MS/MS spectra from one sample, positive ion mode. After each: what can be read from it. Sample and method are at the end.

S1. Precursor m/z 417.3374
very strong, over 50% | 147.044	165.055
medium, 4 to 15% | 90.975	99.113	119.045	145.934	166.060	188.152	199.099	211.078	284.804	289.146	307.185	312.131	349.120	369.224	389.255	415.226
Ion formula probably C27H45O3+. This scan alone may not settle the call. Estimated probability 0.79. It comes off at 9.0 min.
Ranked candidates for C27H44O3 [M+H]+: 3-(4-octadecoxyphenyl)prop-2-enoic acid, CCCCCCCCCCCCCCCCCCOc1ccc(C=CC(=O)O)cc1: 0.11; Octadecyl cis-p-coumarate, CCCCCCCCCCCCCCCCCCOC(=O)C=Cc1ccc(O)cc1: 0.05; something else: 0.84
Annotated peaks: 165.055 C9H9O3+; 147.044 C9H7O2+

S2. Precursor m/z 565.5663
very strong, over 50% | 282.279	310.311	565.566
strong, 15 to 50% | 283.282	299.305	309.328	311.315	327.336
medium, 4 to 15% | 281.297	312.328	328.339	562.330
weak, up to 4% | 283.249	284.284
[M+H]+ of C36H72N2O2; probably N-[2-(hexadecanoylamino)ethyl]octadecanamide, CCCCCCCCCCCCCCCCCC(=O)NCCNC(=O)CCCCCCCCCCCCCCC or a near isomer. Estimated probability 0.72. It comes off at 8.9 min.
Ranked candidates for C36H72N2O2 [M+H]+: N-[2-(hexadecanoylamino)ethyl]octadecanamide, CCCCCCCCCCCCCCCCCC(=O)NCCNC(=O)CCCCCCCCCCCCCCC: 0.72; something else: 0.28
Annotated peaks: 565.566 precursor; 327.336 C20H43N2O+; 312.328 C20H42NO+; 310.311 C20H40NO+; 309.328 C20H41N2+; 299.305 C18H39N2O+; 282.279 C18H36NO+; 281.297 C18H37N2+

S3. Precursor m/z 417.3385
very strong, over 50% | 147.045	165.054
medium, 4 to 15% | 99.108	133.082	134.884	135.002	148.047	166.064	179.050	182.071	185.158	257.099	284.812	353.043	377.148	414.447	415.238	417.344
Ion formula probably C27H45O3+. This scan alone may not settle the call. Estimated probability 0.79. It comes off at 9.0 min.
Annotated peaks: 165.054 C9H9O3+; 147.045 C9H7O2+

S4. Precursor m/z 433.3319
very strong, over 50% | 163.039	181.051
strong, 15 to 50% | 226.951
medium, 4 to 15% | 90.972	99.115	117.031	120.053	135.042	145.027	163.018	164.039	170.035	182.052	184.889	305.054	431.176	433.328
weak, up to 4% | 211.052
Ion C27H45O4+, likely [M+H]+ of C27H44O4; structure open. Class: Cinnamic acids and derivatives. Estimated probability 0.71. It comes off at 8.6 min.
Ranked candidates for C27H44O4 [M+H]+: octadecyl (E)-3-(3,4-dihydroxyphenyl)prop-2-enoate, CCCCCCCCCCCCCCCCCCOC(=O)C=Cc1ccc(O)c(O)c1: 0.48; something else: 0.52
Annotated peaks: 433.328 precursor; 181.051 C9H9O4+; 163.039 C9H7O3+; 145.027 C9H5O2+

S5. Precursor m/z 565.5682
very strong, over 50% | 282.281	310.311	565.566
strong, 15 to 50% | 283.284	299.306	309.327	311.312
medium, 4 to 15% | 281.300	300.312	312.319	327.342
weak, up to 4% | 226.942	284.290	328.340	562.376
[M+H]+ of C36H72N2O2; probably N-[2-(hexadecanoylamino)ethyl]octadecanamide, CCCCCCCCCCCCCCCCCC(=O)NCCNC(=O)CCCCCCCCCCCCCCC or a near isomer. Estimated probability 0.72. It comes off at 8.9 min.
Ranked candidates for C36H72N2O2 [M+H]+: N-[2-(hexadecanoylamino)ethyl]octadecanamide, CCCCCCCCCCCCCCCCCC(=O)NCCNC(=O)CCCCCCCCCCCCCCC: 0.72; something else: 0.28
Annotated peaks: 565.566 precursor; 310.311 C20H40NO+; 309.327 C20H41N2+; 299.306 C18H39N2O+; 282.281 C18H36NO+

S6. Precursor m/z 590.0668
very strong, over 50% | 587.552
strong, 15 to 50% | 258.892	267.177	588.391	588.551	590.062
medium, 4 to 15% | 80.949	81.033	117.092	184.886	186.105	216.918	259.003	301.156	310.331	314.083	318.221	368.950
Likely inorganic or metal-containing ion. This scan alone may not settle the call. Estimated probability 0.78. It comes off at 8.7 min.

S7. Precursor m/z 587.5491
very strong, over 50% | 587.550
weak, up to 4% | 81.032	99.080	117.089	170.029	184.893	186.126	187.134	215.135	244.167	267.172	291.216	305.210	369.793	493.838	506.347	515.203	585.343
Ion formula probably C36H72N2NaO2+. Another ion of the same compound would help confirm this. It comes off at 8.9 min.

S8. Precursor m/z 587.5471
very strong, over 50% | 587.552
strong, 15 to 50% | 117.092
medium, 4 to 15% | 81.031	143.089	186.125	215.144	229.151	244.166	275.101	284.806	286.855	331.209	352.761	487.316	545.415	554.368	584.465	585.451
Ion formula probably C36H72N2NaO2+. Another ion of the same compound would help confirm this. It comes off at 8.8 min.

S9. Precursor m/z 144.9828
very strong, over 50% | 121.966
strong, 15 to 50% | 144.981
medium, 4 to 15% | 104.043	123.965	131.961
Ion formula probably C5H2N2NaS+. This scan alone may not settle the call. Much of the strong signal is not assigned to this ion. It comes off at 8.7 min.

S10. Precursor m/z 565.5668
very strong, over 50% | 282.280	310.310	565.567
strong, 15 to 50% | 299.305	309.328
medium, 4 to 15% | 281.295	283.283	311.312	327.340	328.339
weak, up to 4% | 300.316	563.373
[M+H]+ of C36H72N2O2; probably N-[2-(hexadecanoylamino)ethyl]octadecanamide, CCCCCCCCCCCCCCCCCC(=O)NCCNC(=O)CCCCCCCCCCCCCCC or a near isomer. Class: Fatty Acyls. Estimated probability 0.73. It comes off at 8.9 min.
Ranked candidates for C36H72N2O2 [M+H]+: N-[2-(hexadecanoylamino)ethyl]octadecanamide, CCCCCCCCCCCCCCCCCC(=O)NCCNC(=O)CCCCCCCCCCCCCCC: 0.73; something else: 0.27
Annotated peaks: 565.567 precursor; 327.340 C20H43N2O+; 310.310 C20H40NO+; 309.328 C20H41N2+; 299.305 C18H39N2O+; 282.280 C18H36NO+; 281.295 C18H37N2+

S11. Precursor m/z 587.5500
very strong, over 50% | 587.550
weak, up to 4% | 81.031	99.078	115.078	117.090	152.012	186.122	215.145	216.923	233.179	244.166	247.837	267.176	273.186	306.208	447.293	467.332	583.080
Ion formula probably C36H72N2NaO2+. Another ion of the same compound would help confirm this. It comes off at 8.9 min.

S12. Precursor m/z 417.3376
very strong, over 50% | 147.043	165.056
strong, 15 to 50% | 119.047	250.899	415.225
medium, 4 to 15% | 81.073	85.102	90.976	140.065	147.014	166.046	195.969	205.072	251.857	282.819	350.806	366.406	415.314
Ion formula probably C27H45O3+. Estimated probability 0.55. It comes off at 8.9 min.
Ranked candidates for C27H44O3 [M+H]+: 3-(4-octadecoxyphenyl)prop-2-enoic acid, CCCCCCCCCCCCCCCCCCOc1ccc(C=CC(=O)O)cc1: 0.14; ethyl (E)-3-(4-hexadecoxyphenyl)prop-2-enoate, CCCCCCCCCCCCCCCCOc1ccc(C=CC(=O)OCC)cc1: 0.03; Octadecyl cis-p-coumarate, CCCCCCCCCCCCCCCCCCOC(=O)C=Cc1ccc(O)cc1: 0.03; something else: 0.80
Annotated peaks: 165.056 C9H9O3+; 147.043 C9H7O2+; 119.047 C8H7O+; 85.102 C6H13+

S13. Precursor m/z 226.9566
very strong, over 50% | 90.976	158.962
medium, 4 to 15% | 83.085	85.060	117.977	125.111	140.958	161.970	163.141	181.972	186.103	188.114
Likely salt cluster ion: C3HO4F3Na3+. Estimated probability 0.97. It comes off at 8.9 min.

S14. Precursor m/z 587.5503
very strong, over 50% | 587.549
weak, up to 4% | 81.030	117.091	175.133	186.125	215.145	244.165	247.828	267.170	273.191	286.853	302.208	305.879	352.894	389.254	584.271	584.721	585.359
The ion is C36H72N2NaO2+. Another ion of the same compound would help confirm this. It comes off at 8.9 min.

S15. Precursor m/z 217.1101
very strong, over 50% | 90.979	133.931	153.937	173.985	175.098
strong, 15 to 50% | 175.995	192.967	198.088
Likely inorganic or metal-containing ion. This scan alone may not settle the call. Estimated probability 0.71. It comes off at 8.6 min.

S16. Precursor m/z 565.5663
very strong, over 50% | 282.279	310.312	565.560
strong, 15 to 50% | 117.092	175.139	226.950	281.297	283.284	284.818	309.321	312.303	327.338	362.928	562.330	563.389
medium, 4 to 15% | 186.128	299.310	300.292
Ion formula probably C36H73N2O2+. Estimated probability 0.56. It comes off at 8.8 min.
Ranked candidates for C36H72N2O2 [M+H]+: N-[2-(hexadecanoylamino)ethyl]octadecanamide, CCCCCCCCCCCCCCCCCC(=O)NCCNC(=O)CCCCCCCCCCCCCCC: 0.35; N-[4-(hexadecanoylamino)butyl]hexadecanamide, CCCCCCCCCCCCCCCC(=O)NCCCCNC(=O)CCCCCCCCCCCCCCC: 0.06; something else: 0.59
Annotated peaks: 327.338 C20H43N2O+; 310.312 C20H40NO+; 300.292 C18H38NO2+; 282.279 C18H36NO+; 281.297 C18H37N2+; 117.092 C6H13O2+

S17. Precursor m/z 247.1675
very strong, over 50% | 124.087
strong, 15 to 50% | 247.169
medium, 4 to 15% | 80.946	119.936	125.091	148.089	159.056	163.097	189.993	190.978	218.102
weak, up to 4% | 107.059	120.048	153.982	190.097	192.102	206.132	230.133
Ion formula probably C16H23O2+. Estimated probability 0.54. It comes off at 9.0 min.

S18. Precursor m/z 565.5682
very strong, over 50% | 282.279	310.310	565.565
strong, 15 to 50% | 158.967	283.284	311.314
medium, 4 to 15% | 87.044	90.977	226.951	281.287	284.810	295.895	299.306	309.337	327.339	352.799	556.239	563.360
[M+H]+ of C36H72N2O2; probably N-[2-(hexadecanoylamino)ethyl]octadecanamide, CCCCCCCCCCCCCCCCCC(=O)NCCNC(=O)CCCCCCCCCCCCCCC or a near isomer. Class: Fatty Acyls. This scan alone may not settle the call. Estimated probability 0.73. It comes off at 8.8 min.
Ranked candidates for C36H72N2O2 [M+H]+: N-[2-(hexadecanoylamino)ethyl]octadecanamide, CCCCCCCCCCCCCCCCCC(=O)NCCNC(=O)CCCCCCCCCCCCCCC: 0.73; something else: 0.27
Annotated peaks: 565.565 precursor; 327.339 C20H43N2O+; 310.310 C20H40NO+; 299.306 C18H39N2O+; 282.279 C18H36NO+; 281.287 C19H37O+; 87.044 C4H7O2+

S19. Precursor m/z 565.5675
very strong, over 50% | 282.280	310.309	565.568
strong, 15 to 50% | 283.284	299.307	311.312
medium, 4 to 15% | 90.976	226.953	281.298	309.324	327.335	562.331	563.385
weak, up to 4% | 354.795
[M+H]+ of C36H72N2O2; probably N-[2-(hexadecanoylamino)ethyl]octadecanamide, CCCCCCCCCCCCCCCCCC(=O)NCCNC(=O)CCCCCCCCCCCCCCC or a near isomer. Estimated probability 0.72. It comes off at 8.9 min.
Ranked candidates for C36H72N2O2 [M+H]+: N-[2-(hexadecanoylamino)ethyl]octadecanamide, CCCCCCCCCCCCCCCCCC(=O)NCCNC(=O)CCCCCCCCCCCCCCC: 0.72; something else: 0.28
Annotated peaks: 565.568 precursor; 327.335 C20H43N2O+; 310.309 C20H40NO+; 309.324 C20H41N2+; 299.307 C18H39N2O+; 282.280 C18H36NO+; 281.298 C18H37N2+

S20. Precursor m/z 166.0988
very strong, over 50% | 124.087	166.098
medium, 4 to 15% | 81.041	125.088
Ion C8H12N3O+, likely [M+H]+ of C8H11N3O; structure open. Estimated probability 0.82. It comes off at 8.9 min.
Ranked candidates for C8H11N3O [M+H]+: CC(=O)Nc1ccc(C)c(N)n1 (in silico): 0.08; N-(2,4-diaminophenyl)acetamide, CC(=O)Nc1ccc(N)cc1N: 0.08; CC(=O)Nc1nc(N)ccc1C (in silico): 0.04; CC(=O)Nc1cc(C)cc(N)n1 (in silico): 0.04; something else: 0.76
Annotated peaks: 166.098 precursor; 124.087 C6H10N3+ (C2H2O lost)

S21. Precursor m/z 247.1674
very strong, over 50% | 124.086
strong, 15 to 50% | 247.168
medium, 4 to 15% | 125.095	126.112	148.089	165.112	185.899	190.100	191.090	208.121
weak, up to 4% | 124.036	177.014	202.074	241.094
Ion formula probably C16H23O2+. Much of the strong signal is not assigned to this ion. It comes off at 8.5 min.

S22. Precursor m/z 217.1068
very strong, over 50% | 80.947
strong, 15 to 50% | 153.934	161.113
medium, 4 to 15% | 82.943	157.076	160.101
Likely inorganic or metal-containing ion. This scan alone may not settle the call. Estimated probability 0.66. It comes off at 9.1 min.

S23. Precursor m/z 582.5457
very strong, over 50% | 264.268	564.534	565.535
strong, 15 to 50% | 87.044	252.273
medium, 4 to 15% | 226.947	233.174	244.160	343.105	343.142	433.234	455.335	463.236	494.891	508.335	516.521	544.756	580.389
A weak lead: Cer 36:1;O3, C36H71NO4, [M+H]+. It comes off at 8.7 min.

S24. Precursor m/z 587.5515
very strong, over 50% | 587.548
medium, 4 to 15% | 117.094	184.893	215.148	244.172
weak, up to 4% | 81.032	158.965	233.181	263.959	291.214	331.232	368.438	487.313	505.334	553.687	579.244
Ion formula probably C36H72N2NaO2+. Another ion of the same compound would help confirm this. It comes off at 8.8 min.

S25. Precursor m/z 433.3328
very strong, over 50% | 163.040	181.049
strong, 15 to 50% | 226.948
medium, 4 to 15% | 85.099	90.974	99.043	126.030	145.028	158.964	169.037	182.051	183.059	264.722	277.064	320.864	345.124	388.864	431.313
Ion formula probably C27H45O4+. Class: Cinnamic acids and derivatives. Estimated probability 0.75. It comes off at 8.6 min.
Ranked candidates for C27H44O4 [M+H]+: octadecyl (E)-3-(3,4-dihydroxyphenyl)prop-2-enoate, CCCCCCCCCCCCCCCCCCOC(=O)C=Cc1ccc(O)c(O)c1: 0.48; something else: 0.52
Annotated peaks: 181.049 C9H9O4+; 163.040 C9H7O3+; 145.028 C9H5O2+; 99.043 C5H7O2+; 85.099 C6H13+

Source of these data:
Source: Homo sapiens
MS platform: impact
Sample: clinical group: healthy; extract: ethanol-water (9:1); time: day 24; material: feces; method: C18 reverse phase, ESI positive, Maxis Impact HD
Title: Malawi Legume Study
